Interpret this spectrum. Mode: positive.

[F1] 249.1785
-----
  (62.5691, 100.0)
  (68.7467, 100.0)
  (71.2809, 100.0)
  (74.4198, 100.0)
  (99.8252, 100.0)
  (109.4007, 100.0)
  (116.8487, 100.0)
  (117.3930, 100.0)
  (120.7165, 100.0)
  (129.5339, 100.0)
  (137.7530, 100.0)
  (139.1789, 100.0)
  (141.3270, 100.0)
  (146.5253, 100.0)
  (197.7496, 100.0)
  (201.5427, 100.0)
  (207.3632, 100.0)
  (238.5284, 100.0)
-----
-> Best ion formula, uncertain: C14H26NaO2+. This ion alone may not settle the call. Much of the strong signal is not assigned to this ion. Retention time: 13.7 min. CE 20.

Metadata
Organism: Homo sapiens
MS platform: Bruker TIMS tof MS
Study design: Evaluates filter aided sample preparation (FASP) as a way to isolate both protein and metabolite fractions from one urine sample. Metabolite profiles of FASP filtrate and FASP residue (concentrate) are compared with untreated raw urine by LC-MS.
Material: urine
Extract: untreated raw urine
This injection: factor: Metabolite peak Area; chromatography: Reversed phase; Bruker Intensity Solo 1.8 C18-2 (2.1 × 100 mm 1.8 μm 90 Å); sample source: Urine
Study: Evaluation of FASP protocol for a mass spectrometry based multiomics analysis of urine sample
